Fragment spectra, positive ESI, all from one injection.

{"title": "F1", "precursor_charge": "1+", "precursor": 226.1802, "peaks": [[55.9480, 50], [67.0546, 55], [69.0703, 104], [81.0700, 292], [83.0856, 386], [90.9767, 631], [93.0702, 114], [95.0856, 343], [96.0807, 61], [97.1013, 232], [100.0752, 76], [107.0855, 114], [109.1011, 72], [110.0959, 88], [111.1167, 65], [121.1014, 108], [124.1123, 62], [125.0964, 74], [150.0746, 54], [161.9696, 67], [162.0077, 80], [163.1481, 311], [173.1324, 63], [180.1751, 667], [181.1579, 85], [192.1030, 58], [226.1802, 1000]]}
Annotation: Neutral losses: CH3NO to 181.1579, CH2O2 to 180.1751. Tentative composition C13H24NO2+. Estimated probability 0.88. RT = 10.2 min

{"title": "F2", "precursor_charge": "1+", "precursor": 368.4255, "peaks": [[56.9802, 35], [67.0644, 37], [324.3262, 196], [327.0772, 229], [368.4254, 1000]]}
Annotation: Tentative composition C25H54N+. A better scan would help confirm this. RT = 10.5 min

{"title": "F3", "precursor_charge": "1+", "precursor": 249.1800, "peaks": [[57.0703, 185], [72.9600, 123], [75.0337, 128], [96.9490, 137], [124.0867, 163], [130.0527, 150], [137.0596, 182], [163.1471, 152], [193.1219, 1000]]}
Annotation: Unassigned. RT = 10.6 min

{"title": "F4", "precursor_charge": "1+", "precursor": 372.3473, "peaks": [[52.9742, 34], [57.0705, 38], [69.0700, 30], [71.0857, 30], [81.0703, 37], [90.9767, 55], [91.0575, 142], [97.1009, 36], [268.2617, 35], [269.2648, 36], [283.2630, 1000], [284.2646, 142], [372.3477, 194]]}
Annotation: Candidate ion formulas, none certain: C22H46NO3+ (score 0.65, explains 43%). The first would be C22H45NO3 as [M+H]+. RT = 10.6 min

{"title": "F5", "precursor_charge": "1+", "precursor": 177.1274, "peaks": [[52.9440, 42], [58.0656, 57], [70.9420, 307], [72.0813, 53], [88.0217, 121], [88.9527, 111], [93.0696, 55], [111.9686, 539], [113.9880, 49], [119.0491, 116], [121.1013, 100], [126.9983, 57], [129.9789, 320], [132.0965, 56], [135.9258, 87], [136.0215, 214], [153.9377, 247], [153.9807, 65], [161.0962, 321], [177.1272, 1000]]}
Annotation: Tentative composition C12H17O+. Some main peaks are unassigned, so the spectrum may be mixed. RT = 10.6 min

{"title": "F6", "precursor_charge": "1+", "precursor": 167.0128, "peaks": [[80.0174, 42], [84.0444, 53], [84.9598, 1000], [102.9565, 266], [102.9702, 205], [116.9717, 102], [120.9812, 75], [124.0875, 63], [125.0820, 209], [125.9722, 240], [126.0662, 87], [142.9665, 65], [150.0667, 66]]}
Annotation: Reads as inorganic or metal-containing ion. Estimated probability 0.80. RT = 10.7 min

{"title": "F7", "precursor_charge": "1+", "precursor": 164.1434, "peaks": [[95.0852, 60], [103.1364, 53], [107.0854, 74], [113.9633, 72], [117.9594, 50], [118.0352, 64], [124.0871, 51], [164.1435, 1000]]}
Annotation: Tentative composition C11H18N+. RT = 10.7 min

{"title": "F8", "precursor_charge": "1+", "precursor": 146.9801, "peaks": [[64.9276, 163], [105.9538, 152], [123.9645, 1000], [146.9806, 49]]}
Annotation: Likely magnesium adduct ion: MgC2H4N2O2Cl+. Estimated probability 0.69. RT = 12.0 min

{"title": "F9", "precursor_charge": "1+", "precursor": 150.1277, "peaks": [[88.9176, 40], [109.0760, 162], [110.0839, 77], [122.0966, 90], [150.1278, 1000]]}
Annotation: Neutral losses: C2H4 to 122.0966. The ion is C10H16N+. RT = 13.0 min

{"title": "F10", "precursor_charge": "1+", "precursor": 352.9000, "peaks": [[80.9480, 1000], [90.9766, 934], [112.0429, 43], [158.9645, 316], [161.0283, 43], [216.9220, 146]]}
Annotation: Reads as inorganic or metal-containing ion. Estimated probability 0.80. RT = 13.8 min

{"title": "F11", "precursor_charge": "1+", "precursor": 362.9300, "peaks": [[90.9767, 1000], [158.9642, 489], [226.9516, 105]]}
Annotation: Likely salt cluster ion: C2H9O10SNa6+. Estimated probability 0.97. RT = 13.8 min

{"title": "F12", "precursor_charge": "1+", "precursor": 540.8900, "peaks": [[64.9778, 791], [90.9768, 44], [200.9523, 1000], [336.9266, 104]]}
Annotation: Reads as inorganic or metal-containing ion. Estimated probability 0.80. RT = 13.9 min

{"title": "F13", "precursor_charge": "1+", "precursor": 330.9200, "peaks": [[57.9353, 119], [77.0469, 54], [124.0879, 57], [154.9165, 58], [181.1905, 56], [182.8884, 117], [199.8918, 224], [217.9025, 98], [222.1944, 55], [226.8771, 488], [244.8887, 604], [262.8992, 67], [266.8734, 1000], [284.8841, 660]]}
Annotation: Reads as inorganic or metal-containing ion. Estimated probability 0.80. RT = 14.0 min

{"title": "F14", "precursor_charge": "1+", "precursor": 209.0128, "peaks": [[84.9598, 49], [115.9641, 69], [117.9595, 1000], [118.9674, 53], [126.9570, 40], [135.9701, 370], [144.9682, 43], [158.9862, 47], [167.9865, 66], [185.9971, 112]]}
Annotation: Reads as inorganic or metal-containing ion. Estimated probability 0.80. RT = 14.1 min

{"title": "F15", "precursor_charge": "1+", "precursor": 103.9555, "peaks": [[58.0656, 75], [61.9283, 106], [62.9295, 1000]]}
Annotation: Reads as inorganic or metal-containing ion. Estimated probability 0.80. RT = 14.1 min

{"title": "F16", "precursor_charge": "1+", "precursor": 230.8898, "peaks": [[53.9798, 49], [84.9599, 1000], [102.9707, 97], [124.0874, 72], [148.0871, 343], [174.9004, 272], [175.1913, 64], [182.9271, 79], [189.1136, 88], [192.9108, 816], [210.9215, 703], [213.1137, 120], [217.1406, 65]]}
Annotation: Reads as inorganic or metal-containing ion. Estimated probability 0.80. RT = 14.2 min

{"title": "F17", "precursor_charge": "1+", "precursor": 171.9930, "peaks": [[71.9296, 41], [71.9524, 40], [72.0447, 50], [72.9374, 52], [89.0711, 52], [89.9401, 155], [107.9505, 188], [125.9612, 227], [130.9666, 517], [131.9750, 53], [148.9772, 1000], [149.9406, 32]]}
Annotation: Reads as inorganic or metal-containing ion. Estimated probability 0.80. RT = 15.0 min

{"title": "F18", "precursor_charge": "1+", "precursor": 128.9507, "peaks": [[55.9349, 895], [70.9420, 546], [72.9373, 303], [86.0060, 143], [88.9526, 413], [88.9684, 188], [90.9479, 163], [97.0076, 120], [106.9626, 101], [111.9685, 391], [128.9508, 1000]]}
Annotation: Reads as inorganic or metal-containing ion. Estimated probability 0.80. RT = 16.0 min

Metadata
Mass spectrometer: Q Exactive
Sample: run type: blank
Data set: Fecal characterization test dataset
Repository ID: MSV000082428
